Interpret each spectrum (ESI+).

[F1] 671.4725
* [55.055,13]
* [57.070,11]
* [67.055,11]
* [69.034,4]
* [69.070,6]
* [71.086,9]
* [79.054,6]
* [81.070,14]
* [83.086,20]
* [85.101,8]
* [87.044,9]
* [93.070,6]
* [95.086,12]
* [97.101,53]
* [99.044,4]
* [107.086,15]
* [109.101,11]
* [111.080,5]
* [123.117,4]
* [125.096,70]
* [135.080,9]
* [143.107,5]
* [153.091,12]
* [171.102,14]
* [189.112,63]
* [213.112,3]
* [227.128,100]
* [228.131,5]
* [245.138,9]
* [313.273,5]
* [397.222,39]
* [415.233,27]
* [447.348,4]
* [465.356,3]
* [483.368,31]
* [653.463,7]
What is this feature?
Ion formula probably C37H67O10+. RT = 5.9 min.
Annotated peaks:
  55.055 C4H7+
  57.070 C4H9+
  67.055 C5H7+
  69.070 C5H9+
  71.086 C5H11+
  79.054 C6H7+
  81.070 C6H9+
  83.086 C6H11+
  85.101 C6H13+
  87.044 C4H7O2+
  93.070 C7H9+
  95.086 C7H11+
  97.101 C7H13+
  107.086 C8H11+
  109.101 C8H13+
  111.080 C7H11O+
  123.117 C9H15+
  143.107 C8H15O2+
  153.091 C9H13O2+
  171.102 C9H15O3+
  189.112 C9H17O4+
  227.128 C12H19O4+
  245.138 C12H21O5+
  313.273 C19H37O3+
  397.222 C21H33O7+
  415.233 C21H35O8+
  447.348 C28H47O4+
  483.368 C28H51O6+
  653.463 C37H65O9+ loss of H2O

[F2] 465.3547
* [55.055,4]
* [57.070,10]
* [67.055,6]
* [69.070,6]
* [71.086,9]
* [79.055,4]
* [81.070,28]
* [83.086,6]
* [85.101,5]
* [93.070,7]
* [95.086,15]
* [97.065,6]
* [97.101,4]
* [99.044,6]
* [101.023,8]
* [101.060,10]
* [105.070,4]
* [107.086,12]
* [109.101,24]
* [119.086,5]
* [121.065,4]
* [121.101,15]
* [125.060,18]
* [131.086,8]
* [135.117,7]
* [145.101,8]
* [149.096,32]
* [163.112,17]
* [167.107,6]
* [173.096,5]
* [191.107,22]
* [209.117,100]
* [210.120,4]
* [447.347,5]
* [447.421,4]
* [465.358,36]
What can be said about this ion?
Ion formula probably C28H49O5+. May be an in-source fragment. RT = 5.9 min.
Annotated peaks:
  55.055 C4H7+
  57.070 C4H9+
  67.055 C5H7+
  69.070 C5H9+
  71.086 C5H11+
  81.070 C6H9+
  83.086 C6H11+
  85.101 C6H13+
  93.070 C7H9+
  95.086 C7H11+
  97.065 C6H9O+
  97.101 C7H13+
  99.044 C5H7O2+
  101.023 C4H5O3+
  101.060 C5H9O2+
  107.086 C8H11+
  109.101 C8H13+
  119.086 C9H11+
  125.060 C7H9O2+
  131.086 C10H11+
  135.117 C10H15+
  145.101 C11H13+
  149.096 C10H13O+
  163.112 C11H15O+
  167.107 C10H15O2+
  173.096 C12H13O+
  191.107 C12H15O2+
  209.117 C12H17O3+
  447.347 C28H47O4+ loss of H2O
  465.358 C28H49O5+ (precursor)

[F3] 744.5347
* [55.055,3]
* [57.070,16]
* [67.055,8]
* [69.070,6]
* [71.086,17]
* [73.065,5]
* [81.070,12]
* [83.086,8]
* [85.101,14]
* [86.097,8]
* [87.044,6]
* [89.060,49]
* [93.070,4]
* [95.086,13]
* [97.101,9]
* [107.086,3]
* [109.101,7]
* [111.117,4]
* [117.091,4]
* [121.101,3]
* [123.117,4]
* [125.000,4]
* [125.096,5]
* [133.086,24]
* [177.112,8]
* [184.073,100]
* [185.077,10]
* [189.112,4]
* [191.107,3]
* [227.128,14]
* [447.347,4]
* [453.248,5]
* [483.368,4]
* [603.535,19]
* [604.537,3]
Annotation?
Small ions: 109.101 C8H13+, 97.101 C7H13+, 95.086 C7H11+, 89.060 C4H9O2+, 87.044 C4H7O2+, 86.097 C5H12N+, 85.101 C6H13+, 83.086 C6H11+, 81.070 C6H9+, 73.065 C4H9O+, 71.086 C5H11+, 69.070 C5H9+, 67.055 C5H7+, 57.070 C4H9+. No confident formula. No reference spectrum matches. RT = 5.9 min

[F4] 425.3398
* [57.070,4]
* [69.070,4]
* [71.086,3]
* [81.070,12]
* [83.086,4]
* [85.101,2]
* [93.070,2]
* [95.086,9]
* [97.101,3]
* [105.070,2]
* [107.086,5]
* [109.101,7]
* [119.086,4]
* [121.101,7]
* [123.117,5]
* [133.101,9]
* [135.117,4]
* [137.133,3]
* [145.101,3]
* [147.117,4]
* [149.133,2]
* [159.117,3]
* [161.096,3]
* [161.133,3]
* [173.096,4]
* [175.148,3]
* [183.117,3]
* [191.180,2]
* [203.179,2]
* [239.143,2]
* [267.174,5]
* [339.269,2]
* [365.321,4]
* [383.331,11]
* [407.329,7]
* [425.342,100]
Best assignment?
Ion formula probably C29H45O2+. Likely class: Steroids and steroid derivatives. A better scan would help confirm this. RT = 5.9 min.
Annotated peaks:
  57.070 C4H9+
  69.070 C5H9+
  71.086 C5H11+
  81.070 C6H9+
  83.086 C6H11+
  85.101 C6H13+
  93.070 C7H9+
  95.086 C7H11+
  97.101 C7H13+
  105.070 C8H9+
  107.086 C8H11+
  109.101 C8H13+
  119.086 C9H11+
  123.117 C9H15+
  135.117 C10H15+
  137.133 C10H17+
  145.101 C11H13+
  147.117 C11H15+
  149.133 C11H17+
  159.117 C12H15+
  161.096 C11H13O+
  161.133 C12H17+
  173.096 C12H13O+
  175.148 C13H19+
  183.117 C14H15+
  191.180 C14H23+
  203.179 C15H23+
  239.143 C17H19O+
  267.174 C19H23O+
  339.269 C24H35O+ loss of C5H10O
  365.321 C27H41+ loss of C2H4O2
  383.331 C27H43O+ loss of C2H2O
  407.329 C29H43O+ loss of H2O
  425.342 C29H45O2+ (precursor)

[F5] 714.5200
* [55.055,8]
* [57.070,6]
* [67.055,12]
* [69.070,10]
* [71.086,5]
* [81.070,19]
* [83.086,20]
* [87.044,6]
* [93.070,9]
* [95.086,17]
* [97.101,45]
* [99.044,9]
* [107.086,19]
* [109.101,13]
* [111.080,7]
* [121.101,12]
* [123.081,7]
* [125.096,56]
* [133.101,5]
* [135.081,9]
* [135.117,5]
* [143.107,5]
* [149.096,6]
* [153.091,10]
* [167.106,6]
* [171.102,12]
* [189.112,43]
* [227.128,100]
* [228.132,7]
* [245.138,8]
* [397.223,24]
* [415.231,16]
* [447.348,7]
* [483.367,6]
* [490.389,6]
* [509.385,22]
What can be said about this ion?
Small ions: 171.102 C9H15O3+, 149.096 C10H13O+, 143.107 C8H15O2+, 135.117 C10H15+, 111.080 C7H11O+, 109.101 C8H13+, 107.086 C8H11+, 99.044 C5H7O2+, 97.101 C7H13+, 95.086 C7H11+, 93.070 C7H9+, 87.044 C4H7O2+, 83.086 C6H11+, 81.070 C6H9+, 71.086 C5H11+, 69.070 C5H9+, 67.055 C5H7+, 57.070 C4H9+, 55.055 C4H7+. No confident formula. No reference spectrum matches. RT = 5.9 min

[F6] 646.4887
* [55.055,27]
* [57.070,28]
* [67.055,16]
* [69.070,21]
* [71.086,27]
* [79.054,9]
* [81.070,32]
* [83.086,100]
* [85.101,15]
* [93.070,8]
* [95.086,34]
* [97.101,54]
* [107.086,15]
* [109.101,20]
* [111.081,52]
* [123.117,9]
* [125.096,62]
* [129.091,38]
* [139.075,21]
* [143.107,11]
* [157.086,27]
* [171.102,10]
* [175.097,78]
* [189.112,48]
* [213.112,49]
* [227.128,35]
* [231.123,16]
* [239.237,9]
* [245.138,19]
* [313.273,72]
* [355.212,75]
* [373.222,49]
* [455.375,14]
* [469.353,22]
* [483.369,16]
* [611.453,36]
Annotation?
Ion formula probably C35H68NO9+. RT = 5.9 min.
Annotated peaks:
  55.055 C4H7+
  57.070 C4H9+
  67.055 C5H7+
  69.070 C5H9+
  71.086 C5H11+
  79.054 C6H7+
  81.070 C6H9+
  83.086 C6H11+
  85.101 C6H13+
  93.070 C7H9+
  95.086 C7H11+
  97.101 C7H13+
  107.086 C8H11+
  109.101 C8H13+
  111.081 C7H11O+
  123.117 C9H15+
  129.091 C7H13O2+
  139.075 C8H11O2+
  143.107 C8H15O2+
  157.086 C8H13O3+
  171.102 C9H15O3+
  175.097 C8H15O4+
  189.112 C9H17O4+
  213.112 C11H17O4+
  227.128 C12H19O4+
  231.123 C11H19O5+
  239.237 C16H31O+
  245.138 C12H21O5+
  313.273 C19H37O3+
  355.212 C19H31O6+
  373.222 C19H33O7+
  455.375 C27H51O5+
  469.353 C27H49O6+
  483.369 C28H51O6+
  611.453 C35H63O8+ loss of H2O + NH3

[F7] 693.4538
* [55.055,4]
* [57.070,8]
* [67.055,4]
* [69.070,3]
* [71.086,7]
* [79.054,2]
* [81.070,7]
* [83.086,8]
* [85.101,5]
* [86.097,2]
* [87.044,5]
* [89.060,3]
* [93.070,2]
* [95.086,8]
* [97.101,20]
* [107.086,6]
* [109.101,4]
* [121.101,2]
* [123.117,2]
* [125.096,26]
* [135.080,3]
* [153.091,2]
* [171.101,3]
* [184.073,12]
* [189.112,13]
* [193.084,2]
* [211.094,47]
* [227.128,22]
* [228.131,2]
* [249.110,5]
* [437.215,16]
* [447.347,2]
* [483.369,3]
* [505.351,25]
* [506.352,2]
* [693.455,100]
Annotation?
Ion formula probably C37H66NaO10+. RT = 5.9 min.
Annotated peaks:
  55.055 C4H7+
  57.070 C4H9+
  67.055 C5H7+
  69.070 C5H9+
  71.086 C5H11+
  79.054 C6H7+
  81.070 C6H9+
  83.086 C6H11+
  85.101 C6H13+
  87.044 C4H7O2+
  93.070 C7H9+
  95.086 C7H11+
  97.101 C7H13+
  107.086 C8H11+
  109.101 C8H13+
  123.117 C9H15+
  153.091 C9H13O2+
  171.101 C9H15O3+
  184.073 C9H12O4+•
  189.112 C9H17O4+
  193.084 C9H14NaO3+
  211.094 C9H16NaO4+
  227.128 C12H19O4+
  249.110 C12H18NaO4+
  437.215 C21H34NaO8+
  447.347 C28H47O4+
  483.369 C28H51O6+
  693.455 C37H66NaO10+ (precursor)

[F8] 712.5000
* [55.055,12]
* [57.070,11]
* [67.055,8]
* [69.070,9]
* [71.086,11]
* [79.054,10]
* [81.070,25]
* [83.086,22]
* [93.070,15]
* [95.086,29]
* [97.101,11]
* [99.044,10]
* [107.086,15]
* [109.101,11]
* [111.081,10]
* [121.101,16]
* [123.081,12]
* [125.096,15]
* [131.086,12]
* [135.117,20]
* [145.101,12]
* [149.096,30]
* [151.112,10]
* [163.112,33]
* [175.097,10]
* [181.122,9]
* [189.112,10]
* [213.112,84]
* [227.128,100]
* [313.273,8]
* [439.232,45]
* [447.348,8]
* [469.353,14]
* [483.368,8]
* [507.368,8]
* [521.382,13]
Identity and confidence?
Likely formula C39H66O10 ([M+NH4]+, ion C39H70NO10+). RT = 5.9 min.
Annotated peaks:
  55.055 C4H7+
  57.070 C4H9+
  67.055 C5H7+
  69.070 C5H9+
  71.086 C5H11+
  79.054 C6H7+
  81.070 C6H9+
  83.086 C6H11+
  93.070 C7H9+
  95.086 C7H11+
  97.101 C7H13+
  99.044 C5H7O2+
  107.086 C8H11+
  109.101 C8H13+
  111.081 C7H11O+
  131.086 C10H11+
  135.117 C10H15+
  145.101 C11H13+
  149.096 C10H13O+
  151.112 C10H15O+
  163.112 C11H15O+
  175.097 C8H15O4+
  181.122 C11H17O2+
  189.112 C9H17O4+
  213.112 C11H17O4+
  227.128 C12H19O4+
  313.273 C19H37O3+
  439.232 C23H35O8+
  447.348 C28H47O4+
  469.353 C27H49O6+
  483.368 C28H51O6+
  507.368 C30H51O6+
  521.382 C31H53O6+

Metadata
Organism: Homo sapiens
Instrument: Q Exactive
Preparation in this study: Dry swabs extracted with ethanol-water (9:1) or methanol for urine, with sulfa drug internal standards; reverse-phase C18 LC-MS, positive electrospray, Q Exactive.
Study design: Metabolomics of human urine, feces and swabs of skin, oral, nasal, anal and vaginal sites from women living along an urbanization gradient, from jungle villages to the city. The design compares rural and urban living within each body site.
Clinical group: healthy
Method: C18 positive ESI, Q Exactive
Extract: ethanol-water (9:1)
Material: oral cavity
Data set: Amerindians UrbanizationGradient
